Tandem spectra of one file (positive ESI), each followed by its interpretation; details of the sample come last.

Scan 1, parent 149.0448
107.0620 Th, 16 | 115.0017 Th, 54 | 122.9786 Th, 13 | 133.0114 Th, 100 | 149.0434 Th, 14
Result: Tentative composition C5H9O5+. Some main peaks are unassigned, so the spectrum may be mixed. It comes off at 186 s.

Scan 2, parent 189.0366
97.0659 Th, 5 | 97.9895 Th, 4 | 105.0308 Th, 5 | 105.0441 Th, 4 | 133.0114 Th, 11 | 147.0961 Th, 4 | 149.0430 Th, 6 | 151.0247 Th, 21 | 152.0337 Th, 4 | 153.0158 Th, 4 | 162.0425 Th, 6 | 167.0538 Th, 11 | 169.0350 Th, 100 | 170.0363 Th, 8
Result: Tentative composition C5H10NaO6+. Another ion of the same compound would help confirm this. Some main peaks are unassigned, so the spectrum may be mixed. It comes off at 186 s.

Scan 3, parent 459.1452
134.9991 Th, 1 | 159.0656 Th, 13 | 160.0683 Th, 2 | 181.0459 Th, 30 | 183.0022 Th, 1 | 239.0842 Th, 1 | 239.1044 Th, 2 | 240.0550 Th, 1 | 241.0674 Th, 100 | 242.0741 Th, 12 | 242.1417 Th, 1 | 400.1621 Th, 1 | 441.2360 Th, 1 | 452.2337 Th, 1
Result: Composition C18H28NaO12+; not identified further. It comes off at 189 s.

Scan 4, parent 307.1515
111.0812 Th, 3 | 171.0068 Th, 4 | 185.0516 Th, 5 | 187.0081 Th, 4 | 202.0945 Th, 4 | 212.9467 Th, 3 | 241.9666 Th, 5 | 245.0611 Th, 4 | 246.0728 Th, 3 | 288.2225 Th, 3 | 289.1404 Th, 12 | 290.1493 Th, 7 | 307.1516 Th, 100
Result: Tentative composition C15H24NaO5+. It comes off at 202 s.

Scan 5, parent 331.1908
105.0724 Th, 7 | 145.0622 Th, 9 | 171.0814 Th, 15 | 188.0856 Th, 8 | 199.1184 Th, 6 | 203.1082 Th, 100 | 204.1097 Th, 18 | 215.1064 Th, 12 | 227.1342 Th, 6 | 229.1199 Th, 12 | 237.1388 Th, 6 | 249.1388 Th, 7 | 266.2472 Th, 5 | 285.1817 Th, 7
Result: C20H27O4+; most likely C20H26O4 as [M+H]+. No structure assigned. It comes off at 274 s.

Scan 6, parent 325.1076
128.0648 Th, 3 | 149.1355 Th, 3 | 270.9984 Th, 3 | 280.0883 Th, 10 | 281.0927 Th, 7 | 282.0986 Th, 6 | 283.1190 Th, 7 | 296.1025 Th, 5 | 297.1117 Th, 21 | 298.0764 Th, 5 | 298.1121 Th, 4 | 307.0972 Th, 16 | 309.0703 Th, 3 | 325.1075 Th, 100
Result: Tentative composition C19H17O5+. It comes off at 286 s.

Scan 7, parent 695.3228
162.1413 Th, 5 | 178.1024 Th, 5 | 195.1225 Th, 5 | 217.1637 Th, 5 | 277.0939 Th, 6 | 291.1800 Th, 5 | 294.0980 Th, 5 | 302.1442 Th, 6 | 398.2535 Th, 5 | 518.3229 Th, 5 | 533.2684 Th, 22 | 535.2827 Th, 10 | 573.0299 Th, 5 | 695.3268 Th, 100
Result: Tentative composition C33H52NaO14+. This scan alone may not settle the call. It comes off at 311 s.

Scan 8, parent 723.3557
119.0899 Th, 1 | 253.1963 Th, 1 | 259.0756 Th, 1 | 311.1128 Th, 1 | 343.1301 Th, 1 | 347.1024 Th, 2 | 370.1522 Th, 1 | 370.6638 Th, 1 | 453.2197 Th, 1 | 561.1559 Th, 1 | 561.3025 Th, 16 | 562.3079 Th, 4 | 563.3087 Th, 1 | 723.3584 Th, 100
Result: C35H56NaO14+; most likely C35H56O14 as [M+Na]+. No structure assigned. This scan alone may not settle the call. It comes off at 330 s.
Fragment ions: 723.3584 = C35H56NaO14+ precursor; 561.3025 = C29H46NaO9+; 311.1128 = C15H19O7+; 259.0756 = C18H11O2+; 253.1963 = C19H25+

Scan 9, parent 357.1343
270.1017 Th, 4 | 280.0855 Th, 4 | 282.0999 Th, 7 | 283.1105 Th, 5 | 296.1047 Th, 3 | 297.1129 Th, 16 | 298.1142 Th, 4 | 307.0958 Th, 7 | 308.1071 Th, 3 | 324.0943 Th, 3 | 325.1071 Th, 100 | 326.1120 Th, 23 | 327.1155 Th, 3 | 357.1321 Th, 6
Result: Tentative composition C20H21O6+. This scan alone may not settle the call. It comes off at 339 s.
Fragment ions: 357.1321 = C20H21O6+ precursor; 325.1071 = C19H17O5+; 307.0958 = C19H15O4+; 297.1129 = C18H17O4+

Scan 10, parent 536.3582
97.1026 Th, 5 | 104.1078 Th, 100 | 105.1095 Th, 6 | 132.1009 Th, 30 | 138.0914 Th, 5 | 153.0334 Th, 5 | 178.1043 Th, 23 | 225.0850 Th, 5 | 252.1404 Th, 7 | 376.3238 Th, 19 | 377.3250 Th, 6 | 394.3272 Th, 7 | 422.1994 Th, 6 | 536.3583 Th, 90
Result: Tentatively LDGCC 20:5, CCC=CCC=CCC=CCC=CCC=CCCCC(=O)OCC(O)COC(OCC[N+](C)(C)C)C(=O)[O-] or a related isomer (C30H49NO7, [M+H]+). It comes off at 339 s.
Fragment ions: 536.3583 = C30H50NO7+ precursor; 138.0914 = C8H12NO+; 104.1078 = C5H14NO+
Chance of each structure for C30H49NO7 [M+H]+: 16% LDGCC 20:5, CCC=CCC=CCC=CCC=CCC=CCCCC(=O)OCC(O)COC(OCC[N+](C)(C)C)C(=O)[O-]; 84% other

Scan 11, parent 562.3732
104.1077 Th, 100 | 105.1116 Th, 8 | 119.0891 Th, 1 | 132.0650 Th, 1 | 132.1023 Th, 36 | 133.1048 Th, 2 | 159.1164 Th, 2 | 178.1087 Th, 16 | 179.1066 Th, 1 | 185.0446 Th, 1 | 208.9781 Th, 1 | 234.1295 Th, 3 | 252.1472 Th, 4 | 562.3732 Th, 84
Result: Likely LDGCC 22:6, CCC=CCC=CCC=CCC=CCC=CCC=CCCC(=O)OCC(O)COC(OCC[N+](C)(C)C)C(=O)[O-] or a close isomer (C32H51NO7, [M+H]+). It comes off at 354 s.
Fragment ions: 562.3732 = C32H52NO7+ precursor; 132.1023 = C6H14NO2+; 104.1077 = C5H14NO+
Chance of each structure for C32H51NO7 [M+H]+: 80% LDGCC 22:6, CCC=CCC=CCC=CCC=CCC=CCC=CCCC(=O)OCC(O)COC(OCC[N+](C)(C)C)C(=O)[O-]; 20% other

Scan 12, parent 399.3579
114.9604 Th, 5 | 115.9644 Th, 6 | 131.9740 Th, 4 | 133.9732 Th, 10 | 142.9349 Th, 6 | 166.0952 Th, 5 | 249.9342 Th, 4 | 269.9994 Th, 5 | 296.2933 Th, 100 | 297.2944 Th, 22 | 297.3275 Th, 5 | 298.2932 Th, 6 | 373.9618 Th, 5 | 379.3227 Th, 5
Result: Composition C23H47N2O3+; not identified further. This scan alone may not settle the call. It comes off at 359 s.

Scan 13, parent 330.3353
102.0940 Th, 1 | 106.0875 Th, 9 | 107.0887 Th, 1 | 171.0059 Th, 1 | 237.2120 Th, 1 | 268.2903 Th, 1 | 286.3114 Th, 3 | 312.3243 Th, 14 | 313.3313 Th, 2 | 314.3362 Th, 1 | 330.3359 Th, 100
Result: Tentative composition C20H44NO2+. This scan alone may not settle the call. It comes off at 364 s.

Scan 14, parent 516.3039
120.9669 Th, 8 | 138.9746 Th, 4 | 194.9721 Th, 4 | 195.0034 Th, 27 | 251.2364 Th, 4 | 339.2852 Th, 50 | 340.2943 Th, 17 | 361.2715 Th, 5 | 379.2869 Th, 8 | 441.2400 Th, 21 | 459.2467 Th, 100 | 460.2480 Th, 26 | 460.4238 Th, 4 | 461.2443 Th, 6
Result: Tentative composition C24H48NNaO7P+. This scan alone may not settle the call. It comes off at 370 s.

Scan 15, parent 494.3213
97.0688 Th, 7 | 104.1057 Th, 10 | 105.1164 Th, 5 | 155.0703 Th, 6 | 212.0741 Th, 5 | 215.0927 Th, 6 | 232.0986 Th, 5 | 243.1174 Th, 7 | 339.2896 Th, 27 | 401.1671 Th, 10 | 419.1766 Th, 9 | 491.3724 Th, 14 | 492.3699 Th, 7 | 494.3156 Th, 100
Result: By mass alone: 155.0703 C8H11O3+. No confident formula. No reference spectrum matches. It comes off at 372 s.

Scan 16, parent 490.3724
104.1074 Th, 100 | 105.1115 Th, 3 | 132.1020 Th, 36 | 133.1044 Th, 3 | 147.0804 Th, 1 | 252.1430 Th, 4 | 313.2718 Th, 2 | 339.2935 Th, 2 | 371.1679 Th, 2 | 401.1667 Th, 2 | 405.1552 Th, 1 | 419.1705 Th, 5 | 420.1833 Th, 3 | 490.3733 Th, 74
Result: Likely LDGCC 16:0, CCCCCCCCCCCCCCCC(=O)OCC(O)COC(OCC[N+](C)(C)C)C(=O)[O-] or a close isomer (C26H51NO7, [M+H]+). It comes off at 373 s.
Fragment ions: 490.3733 = C26H52NO7+ precursor; 132.1020 = C6H14NO2+; 104.1074 = C5H14NO+
Chance of each structure for C26H51NO7 [M+H]+: 82% LDGCC 16:0, CCCCCCCCCCCCCCCC(=O)OCC(O)COC(OCC[N+](C)(C)C)C(=O)[O-]; 18% other

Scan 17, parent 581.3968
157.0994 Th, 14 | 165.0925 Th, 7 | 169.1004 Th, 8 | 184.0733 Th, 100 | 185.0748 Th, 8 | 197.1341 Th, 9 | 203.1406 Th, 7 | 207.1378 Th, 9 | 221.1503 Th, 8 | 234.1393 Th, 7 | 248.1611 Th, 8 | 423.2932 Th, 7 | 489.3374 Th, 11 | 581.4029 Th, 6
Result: No confident formula. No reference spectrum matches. It comes off at 390 s.

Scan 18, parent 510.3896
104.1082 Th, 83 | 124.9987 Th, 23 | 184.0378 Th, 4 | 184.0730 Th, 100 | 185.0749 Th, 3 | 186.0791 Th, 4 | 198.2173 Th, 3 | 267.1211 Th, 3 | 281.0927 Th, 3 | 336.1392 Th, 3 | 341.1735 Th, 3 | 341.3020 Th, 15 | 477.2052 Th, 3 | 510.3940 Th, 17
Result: Composition C26H57NO6P+; not identified further. This scan alone may not settle the call. It comes off at 403 s.

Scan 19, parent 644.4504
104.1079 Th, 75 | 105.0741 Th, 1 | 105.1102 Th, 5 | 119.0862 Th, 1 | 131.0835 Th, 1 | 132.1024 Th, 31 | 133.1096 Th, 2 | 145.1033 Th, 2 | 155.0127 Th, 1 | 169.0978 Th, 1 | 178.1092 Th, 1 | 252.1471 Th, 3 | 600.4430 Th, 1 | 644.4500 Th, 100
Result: Likely CCC=CCC=CCC=CCC=CCC=CCC=CCC=CCCCCCC(=O)OCC(O)COC(OCC[N+](C)(C)C)C(=O)[O-] or a close isomer (C38H61NO7, [M+H]+). It comes off at 427 s.
Fragment ions: 644.4500 = C38H62NO7+ precursor; 132.1024 = C6H14NO2+; 104.1079 = C5H14NO+
Chance of each structure for C38H61NO7 [M+H]+: 73% CCC=CCC=CCC=CCC=CCC=CCC=CCC=CCCCCCC(=O)OCC(O)COC(OCC[N+](C)(C)C)C(=O)[O-]; 27% other

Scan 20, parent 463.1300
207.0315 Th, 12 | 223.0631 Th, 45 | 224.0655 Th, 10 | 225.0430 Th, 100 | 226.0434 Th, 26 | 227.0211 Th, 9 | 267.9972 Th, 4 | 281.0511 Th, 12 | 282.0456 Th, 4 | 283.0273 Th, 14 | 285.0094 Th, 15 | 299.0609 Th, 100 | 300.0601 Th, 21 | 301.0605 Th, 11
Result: No confident formula. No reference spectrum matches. It comes off at 427 s.

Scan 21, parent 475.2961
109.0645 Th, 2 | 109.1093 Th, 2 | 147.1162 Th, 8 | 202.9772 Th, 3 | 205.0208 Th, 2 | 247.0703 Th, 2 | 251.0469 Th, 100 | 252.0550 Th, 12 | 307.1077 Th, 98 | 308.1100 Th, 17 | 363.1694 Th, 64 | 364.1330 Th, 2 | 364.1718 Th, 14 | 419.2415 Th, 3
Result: Composition C28H44O4P+; not identified further. This scan alone may not settle the call. It comes off at 430 s.

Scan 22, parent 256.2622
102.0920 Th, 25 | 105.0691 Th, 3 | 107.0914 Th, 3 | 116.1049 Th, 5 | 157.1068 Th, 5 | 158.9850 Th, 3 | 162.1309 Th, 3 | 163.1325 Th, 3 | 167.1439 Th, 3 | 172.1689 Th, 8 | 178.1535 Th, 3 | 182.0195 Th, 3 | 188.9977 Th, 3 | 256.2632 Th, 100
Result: By mass alone: 102.0920 C5H12NO+. No confident formula. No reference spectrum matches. It comes off at 431 s.

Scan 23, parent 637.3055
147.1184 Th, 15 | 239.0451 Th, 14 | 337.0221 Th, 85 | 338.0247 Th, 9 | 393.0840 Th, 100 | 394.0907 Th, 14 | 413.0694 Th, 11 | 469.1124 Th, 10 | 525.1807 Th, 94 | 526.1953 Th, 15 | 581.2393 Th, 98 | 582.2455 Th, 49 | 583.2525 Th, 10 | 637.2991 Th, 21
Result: Tentative composition C33H51O8P2+. This scan alone may not settle the call. It comes off at 451 s.

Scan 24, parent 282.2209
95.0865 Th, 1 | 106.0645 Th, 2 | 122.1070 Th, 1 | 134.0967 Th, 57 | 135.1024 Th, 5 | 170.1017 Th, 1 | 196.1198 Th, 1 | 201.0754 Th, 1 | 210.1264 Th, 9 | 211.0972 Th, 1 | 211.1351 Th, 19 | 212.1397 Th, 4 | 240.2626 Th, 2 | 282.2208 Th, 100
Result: Tentative composition C20H28N+. This scan alone may not settle the call. It comes off at 456 s.
Fragment ions: 282.2208 = C20H28N+ precursor; 211.1351 = C15H17N+•; 134.0967 = C9H12N+
Chance of each structure for C20H27N [M+H]+: 11% N-phenyl-4-(2,4,4-trimethylpentan-2-yl)aniline, CC(C)(C)CC(C)(C)c1ccc(Nc2ccccc2)cc1; 4% 4-(2-methylheptan-2-yl)-N-phenylaniline, CCCCCC(C)(C)c1ccc(Nc2ccccc2)cc1; 85% other

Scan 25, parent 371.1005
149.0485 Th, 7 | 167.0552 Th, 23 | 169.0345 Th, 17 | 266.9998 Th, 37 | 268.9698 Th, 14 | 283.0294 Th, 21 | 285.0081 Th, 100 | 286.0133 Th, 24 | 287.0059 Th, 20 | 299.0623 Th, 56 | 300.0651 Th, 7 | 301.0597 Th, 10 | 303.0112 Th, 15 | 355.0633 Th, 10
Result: Reads as siloxane background ion. It comes off at 462 s.

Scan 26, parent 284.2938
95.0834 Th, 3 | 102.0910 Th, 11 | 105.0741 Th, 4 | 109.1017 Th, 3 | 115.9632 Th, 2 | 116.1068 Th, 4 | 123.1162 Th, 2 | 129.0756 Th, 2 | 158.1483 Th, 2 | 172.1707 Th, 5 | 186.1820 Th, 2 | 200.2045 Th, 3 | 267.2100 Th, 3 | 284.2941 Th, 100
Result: By mass alone: 116.1068 C6H14NO+. No confident formula. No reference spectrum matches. It comes off at 468 s.

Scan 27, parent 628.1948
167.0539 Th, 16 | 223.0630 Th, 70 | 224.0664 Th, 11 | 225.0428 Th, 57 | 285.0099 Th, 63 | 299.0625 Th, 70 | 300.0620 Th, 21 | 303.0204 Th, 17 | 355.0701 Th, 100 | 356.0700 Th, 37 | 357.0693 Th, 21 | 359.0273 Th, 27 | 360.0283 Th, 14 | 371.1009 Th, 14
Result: Reads as siloxane background ion. It comes off at 492 s.

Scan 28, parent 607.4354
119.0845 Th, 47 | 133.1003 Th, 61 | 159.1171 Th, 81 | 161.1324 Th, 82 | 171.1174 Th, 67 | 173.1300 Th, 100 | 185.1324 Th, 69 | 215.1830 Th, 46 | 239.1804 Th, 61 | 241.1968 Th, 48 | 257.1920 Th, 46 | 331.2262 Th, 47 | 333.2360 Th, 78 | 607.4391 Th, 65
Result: Tentative composition C39H59O5+. This scan alone may not settle the call. It comes off at 493 s.

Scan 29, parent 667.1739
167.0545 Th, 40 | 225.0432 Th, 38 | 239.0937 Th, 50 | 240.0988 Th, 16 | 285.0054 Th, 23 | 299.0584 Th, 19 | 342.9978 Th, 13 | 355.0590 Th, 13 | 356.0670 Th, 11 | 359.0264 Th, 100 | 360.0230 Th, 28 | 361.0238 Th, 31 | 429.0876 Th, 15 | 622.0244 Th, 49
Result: Reads as siloxane background ion. It comes off at 519 s.

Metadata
Species named by the depositors: Coral
Acquired on: Q Exactive
Project: Coral Organelles
Keywords: Coral, non-targted metabolomics
